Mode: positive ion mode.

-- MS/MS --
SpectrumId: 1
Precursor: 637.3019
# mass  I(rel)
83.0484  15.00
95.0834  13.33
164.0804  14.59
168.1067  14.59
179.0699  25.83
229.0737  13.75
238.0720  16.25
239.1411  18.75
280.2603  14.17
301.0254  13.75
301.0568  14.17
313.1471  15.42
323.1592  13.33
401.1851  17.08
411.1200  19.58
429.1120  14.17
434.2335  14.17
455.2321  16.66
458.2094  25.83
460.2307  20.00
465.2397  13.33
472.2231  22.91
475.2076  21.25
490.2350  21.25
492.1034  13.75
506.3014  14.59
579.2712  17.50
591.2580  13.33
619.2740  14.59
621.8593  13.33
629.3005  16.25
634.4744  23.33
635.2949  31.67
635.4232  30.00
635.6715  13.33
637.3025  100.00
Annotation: Tentative composition C37H41N4O6+. This scan alone may not settle the call. Estimated probability 0.80. Eluted at 10.0 min.
Fragment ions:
  637.3025 C37H41N4O6+ (precursor)
  591.2580 C35H35N4O5+ (loss of C2H6O)
  506.3014 C33H38N4O+•
  475.2076 C27H29N3O5+•
  472.2231 C28H30N3O4+
  460.2307 C23H32N4O6+•
  455.2321 C29H31N2O3+
  434.2335 C27H32NO4+
  411.1200 C24H17N3O4+•
  401.1851 C25H25N2O3+
  323.1592 C16H23N2O5+
  301.0568 C13H9N4O5+
  239.1411 C15H17N3+•
  229.0737 C13H11NO3+•
  179.0699 C10H11O3+
  83.0484 C5H7O+

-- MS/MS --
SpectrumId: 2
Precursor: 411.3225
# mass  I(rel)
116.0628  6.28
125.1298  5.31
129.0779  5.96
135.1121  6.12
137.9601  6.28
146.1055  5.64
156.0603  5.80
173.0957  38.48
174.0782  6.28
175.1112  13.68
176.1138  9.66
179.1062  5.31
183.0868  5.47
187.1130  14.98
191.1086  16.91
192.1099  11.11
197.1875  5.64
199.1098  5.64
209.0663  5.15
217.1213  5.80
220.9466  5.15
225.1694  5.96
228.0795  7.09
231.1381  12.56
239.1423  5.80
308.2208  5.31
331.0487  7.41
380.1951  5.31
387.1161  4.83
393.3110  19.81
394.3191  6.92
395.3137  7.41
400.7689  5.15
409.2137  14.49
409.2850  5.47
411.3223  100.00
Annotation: Precursor loses H2O to 393.3110. By mass alone: 135.1121 C5H15N2O2+. Eluted at 10.0 min.

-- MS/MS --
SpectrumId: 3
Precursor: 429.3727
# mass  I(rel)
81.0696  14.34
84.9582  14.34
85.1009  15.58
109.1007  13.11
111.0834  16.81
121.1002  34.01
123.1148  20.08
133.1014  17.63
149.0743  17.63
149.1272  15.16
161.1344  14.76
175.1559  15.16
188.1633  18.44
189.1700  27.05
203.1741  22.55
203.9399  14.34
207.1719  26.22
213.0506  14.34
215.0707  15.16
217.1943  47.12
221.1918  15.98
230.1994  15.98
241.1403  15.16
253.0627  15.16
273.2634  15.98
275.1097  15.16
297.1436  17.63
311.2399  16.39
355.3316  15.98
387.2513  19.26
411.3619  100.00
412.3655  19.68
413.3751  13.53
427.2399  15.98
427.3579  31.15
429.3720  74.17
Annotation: Ion formula C29H49O2+; adduct and structure open. Much of the strong signal is not assigned to this ion. Eluted at 10.1 min.

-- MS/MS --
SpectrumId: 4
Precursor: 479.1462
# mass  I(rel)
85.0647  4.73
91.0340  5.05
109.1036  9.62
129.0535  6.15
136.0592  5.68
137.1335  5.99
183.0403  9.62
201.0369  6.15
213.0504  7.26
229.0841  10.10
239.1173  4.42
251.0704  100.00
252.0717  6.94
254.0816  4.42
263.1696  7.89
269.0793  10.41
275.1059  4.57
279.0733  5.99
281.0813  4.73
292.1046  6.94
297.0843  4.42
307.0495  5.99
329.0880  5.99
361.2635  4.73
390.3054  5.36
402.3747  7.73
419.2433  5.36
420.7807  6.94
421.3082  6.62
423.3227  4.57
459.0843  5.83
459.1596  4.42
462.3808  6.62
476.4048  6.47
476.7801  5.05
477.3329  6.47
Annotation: Tentative composition C28H24NaO6+. Estimated probability 0.58. Eluted at 9.9 min.
Fragment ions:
  281.0813 C17H13O4+
  275.1059 C19H15O2+
  269.0793 C16H13O4+
  251.0704 C16H11O3+
  201.0369 C6H10NaO6+
  183.0403 C10H8NaO2+
  129.0535 C6H9O3+
  85.0647 C5H9O+

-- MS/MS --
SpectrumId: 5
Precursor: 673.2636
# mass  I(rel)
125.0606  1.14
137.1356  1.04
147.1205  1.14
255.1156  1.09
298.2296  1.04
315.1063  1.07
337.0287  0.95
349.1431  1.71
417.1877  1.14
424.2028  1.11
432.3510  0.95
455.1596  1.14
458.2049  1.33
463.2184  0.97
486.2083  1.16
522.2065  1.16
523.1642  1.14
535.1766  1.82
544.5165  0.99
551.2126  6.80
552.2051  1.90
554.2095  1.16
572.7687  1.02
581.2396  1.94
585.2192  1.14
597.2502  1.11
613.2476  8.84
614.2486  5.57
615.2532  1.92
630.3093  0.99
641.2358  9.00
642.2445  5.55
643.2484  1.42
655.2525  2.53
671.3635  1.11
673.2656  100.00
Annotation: Precursor loses H2O to 655.2525, CH4O to 641.2358. Eluted at 9.9 min.

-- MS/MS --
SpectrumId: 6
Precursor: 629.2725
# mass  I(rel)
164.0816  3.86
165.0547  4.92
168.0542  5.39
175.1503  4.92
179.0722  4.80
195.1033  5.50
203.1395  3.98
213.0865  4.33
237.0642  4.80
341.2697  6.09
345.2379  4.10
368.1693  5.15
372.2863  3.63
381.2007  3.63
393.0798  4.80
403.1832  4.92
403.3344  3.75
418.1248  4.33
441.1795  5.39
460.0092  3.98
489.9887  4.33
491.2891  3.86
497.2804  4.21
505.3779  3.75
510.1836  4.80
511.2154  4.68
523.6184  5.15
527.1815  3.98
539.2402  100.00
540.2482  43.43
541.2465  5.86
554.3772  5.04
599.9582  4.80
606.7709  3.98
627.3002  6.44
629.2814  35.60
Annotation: Tentative composition C36H38N4NaO5+. This scan alone may not settle the call. Estimated probability 0.75. Eluted at 10.1 min.
Fragment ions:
  539.2402 C33H32N4NaO2+ (loss of C3H6O3)
  441.1795 C27H25N2O4+
  213.0865 C9H13N2O4+
  165.0547 C9H9O3+

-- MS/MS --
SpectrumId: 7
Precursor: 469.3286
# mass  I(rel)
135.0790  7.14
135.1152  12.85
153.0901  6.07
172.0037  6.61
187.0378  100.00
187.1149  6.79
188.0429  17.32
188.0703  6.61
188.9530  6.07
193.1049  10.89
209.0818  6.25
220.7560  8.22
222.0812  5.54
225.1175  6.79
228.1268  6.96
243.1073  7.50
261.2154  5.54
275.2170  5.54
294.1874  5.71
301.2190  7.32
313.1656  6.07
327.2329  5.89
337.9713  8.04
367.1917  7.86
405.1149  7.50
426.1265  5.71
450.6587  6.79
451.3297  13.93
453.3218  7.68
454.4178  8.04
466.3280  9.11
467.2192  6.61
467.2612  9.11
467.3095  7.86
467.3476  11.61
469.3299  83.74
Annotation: Tentative composition C28H46NaO4+. Eluted at 9.9 min.

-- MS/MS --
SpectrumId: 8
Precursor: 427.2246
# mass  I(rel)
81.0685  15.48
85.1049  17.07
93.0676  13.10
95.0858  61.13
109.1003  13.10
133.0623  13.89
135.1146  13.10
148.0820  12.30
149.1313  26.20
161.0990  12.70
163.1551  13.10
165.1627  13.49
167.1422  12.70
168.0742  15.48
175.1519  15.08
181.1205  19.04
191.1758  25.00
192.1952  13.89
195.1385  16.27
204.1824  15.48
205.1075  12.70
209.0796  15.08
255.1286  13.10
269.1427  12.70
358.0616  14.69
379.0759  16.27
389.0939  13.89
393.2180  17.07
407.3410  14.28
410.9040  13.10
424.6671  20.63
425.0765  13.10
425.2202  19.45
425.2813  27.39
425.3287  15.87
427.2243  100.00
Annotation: By mass alone: 163.1551 C6H19N4O+, 95.0858 C7H11+. Eluted at 9.9 min.

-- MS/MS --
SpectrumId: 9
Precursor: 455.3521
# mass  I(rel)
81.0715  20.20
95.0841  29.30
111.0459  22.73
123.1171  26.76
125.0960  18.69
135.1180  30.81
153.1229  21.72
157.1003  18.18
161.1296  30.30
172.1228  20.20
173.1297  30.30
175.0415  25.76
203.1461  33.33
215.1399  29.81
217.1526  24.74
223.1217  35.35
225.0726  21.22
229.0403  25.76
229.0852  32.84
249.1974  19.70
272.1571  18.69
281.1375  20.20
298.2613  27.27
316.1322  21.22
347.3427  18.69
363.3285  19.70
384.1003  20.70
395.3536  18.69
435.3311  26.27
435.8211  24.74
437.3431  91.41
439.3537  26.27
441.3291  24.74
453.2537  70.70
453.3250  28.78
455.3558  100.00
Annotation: By mass alone: 157.1003 C12H13+, 125.0960 C8H13O+, 123.1171 C9H15+. Eluted at 10.1 min.

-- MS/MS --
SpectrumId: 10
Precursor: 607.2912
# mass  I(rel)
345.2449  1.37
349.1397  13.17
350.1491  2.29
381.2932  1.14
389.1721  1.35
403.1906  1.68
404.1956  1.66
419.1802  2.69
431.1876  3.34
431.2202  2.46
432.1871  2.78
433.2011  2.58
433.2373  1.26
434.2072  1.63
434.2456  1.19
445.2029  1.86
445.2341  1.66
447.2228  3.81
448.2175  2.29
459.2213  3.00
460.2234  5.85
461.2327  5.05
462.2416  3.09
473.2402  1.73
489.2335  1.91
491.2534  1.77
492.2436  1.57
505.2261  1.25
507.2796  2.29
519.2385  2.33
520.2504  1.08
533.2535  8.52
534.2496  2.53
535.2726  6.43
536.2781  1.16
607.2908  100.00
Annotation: Likely formula C36H38N4O5 ([M+H]+, ion C36H39N4O5+). This scan alone may not settle the call. Estimated probability 0.76. Eluted at 10.1 min.
Fragment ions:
  607.2908 C36H39N4O5+ (precursor)
  535.2726 C35H37NO4+•
  534.2496 C34H34N2O4+•
  533.2535 C33H33N4O3+ (loss of C3H6O2)
  519.2385 C32H31N4O3+ (loss of C4H8O2)
  492.2436 C35H30N3+
  491.2534 C29H35N2O5+
  462.2416 C32H32NO2+
  461.2327 C30H29N4O+
  445.2341 C27H31N3O3+•
  434.2072 C25H28N3O4+
  432.1871 C34H24+•
  431.2202 C28H31O4+
  431.1876 C30H25NO2+•
  419.1802 C33H23+
  404.1956 C24H26N3O3+
  389.1721 C23H23N3O3+•
  350.1491 C20H20N3O3+
  345.2449 C25H31N+•

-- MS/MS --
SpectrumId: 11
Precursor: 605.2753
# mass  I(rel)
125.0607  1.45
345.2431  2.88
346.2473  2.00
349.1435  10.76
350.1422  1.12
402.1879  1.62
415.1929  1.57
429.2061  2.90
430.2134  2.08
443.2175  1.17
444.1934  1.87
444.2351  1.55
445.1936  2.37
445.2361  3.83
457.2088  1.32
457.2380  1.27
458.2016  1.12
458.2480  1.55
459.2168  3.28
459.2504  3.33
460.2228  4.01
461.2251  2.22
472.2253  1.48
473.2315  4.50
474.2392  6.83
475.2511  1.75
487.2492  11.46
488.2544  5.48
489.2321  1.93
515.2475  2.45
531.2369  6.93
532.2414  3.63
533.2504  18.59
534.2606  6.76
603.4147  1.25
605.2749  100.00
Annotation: Precursor loses C5H8O4 to 473.2315, C6H10O4 to 459.2168. Eluted at 10.0 min.

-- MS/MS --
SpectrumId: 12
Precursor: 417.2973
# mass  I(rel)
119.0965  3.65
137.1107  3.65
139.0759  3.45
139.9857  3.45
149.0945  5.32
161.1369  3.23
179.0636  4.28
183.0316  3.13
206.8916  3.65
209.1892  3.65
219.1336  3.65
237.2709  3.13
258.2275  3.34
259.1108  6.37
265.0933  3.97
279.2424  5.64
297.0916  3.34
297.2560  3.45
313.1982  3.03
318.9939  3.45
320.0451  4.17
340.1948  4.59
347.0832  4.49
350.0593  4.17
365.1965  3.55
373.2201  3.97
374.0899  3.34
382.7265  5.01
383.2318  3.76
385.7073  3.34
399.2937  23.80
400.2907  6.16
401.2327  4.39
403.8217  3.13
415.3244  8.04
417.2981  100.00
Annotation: Tentative composition C24H42NaO4+. This scan alone may not settle the call. Eluted at 10.1 min.

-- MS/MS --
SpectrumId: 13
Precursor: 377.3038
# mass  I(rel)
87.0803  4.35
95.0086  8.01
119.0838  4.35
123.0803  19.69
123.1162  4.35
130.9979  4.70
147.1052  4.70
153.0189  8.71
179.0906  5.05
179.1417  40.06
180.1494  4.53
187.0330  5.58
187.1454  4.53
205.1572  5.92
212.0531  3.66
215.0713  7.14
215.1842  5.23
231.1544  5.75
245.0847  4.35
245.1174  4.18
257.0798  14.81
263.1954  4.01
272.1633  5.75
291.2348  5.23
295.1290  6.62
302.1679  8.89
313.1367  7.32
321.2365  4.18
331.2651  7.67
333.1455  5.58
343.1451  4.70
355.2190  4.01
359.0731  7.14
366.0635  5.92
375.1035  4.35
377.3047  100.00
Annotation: Ion formula C24H41O3+; adduct and structure open. This scan alone may not settle the call. Eluted at 10.1 min.

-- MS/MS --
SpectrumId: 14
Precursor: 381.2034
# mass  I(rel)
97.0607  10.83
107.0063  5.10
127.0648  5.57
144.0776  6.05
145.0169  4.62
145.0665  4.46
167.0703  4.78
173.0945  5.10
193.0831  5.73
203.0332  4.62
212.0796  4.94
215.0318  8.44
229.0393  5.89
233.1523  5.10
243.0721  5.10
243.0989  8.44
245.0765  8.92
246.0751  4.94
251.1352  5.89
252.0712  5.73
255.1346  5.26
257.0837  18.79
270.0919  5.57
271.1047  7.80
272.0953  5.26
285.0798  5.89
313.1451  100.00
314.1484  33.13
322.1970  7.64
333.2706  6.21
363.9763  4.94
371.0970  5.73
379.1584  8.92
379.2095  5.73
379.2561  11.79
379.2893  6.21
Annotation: Tentative composition C22H30NaO4+. This scan alone may not settle the call. Eluted at 10.0 min.

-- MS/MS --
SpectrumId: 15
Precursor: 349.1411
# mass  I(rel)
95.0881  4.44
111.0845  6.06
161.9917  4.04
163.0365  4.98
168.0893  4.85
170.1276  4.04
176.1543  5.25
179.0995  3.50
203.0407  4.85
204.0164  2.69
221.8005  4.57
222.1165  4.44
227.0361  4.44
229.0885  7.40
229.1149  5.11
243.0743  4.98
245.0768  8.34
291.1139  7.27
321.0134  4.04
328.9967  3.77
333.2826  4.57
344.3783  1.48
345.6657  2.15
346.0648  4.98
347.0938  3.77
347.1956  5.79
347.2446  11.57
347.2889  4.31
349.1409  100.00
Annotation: Tentative composition C20H22NaO4+. This scan alone may not settle the call. Eluted at 9.8 min.

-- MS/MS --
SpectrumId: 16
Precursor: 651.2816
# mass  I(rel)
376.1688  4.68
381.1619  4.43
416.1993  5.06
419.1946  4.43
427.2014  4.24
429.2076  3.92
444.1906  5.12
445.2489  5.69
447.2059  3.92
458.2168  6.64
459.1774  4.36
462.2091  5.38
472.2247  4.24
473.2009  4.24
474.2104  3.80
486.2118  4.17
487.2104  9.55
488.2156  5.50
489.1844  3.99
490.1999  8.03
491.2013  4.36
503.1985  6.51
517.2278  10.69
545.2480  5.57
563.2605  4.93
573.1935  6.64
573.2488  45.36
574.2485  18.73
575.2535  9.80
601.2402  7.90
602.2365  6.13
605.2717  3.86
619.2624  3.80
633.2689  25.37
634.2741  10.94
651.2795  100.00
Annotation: Tentative composition C37H39N4O7+. Estimated probability 0.80. Eluted at 9.9 min.
Fragment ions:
  651.2795 C37H39N4O7+ (precursor)
  633.2689 C37H37N4O6+ (loss of H2O)
  573.2488 C35H33N4O4+ (loss of C2H6O3)
  503.1985 C35H25N3O+•
  490.1999 C32H28NO4+
  488.2156 C28H30N3O5+
  458.2168 C25H32NO7+
  447.2059 C30H27N2O2+
  445.2489 C28H33N2O3+
  444.1906 C26H26N3O4+
  429.2076 C29H25N4+
  427.2014 C27H27N2O3+
  419.1946 C25H27N2O4+
  416.1993 C30H26NO+
  381.1619 C30H21+
  376.1688 C27H22NO+

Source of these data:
Organism or sample type: Citrus sinensis
Instrument: maXis 4G
Preparation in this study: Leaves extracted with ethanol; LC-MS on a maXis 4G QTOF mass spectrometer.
Sample: material: leaf; method: maXis 4G LC-MS; extract: ethanol
Project: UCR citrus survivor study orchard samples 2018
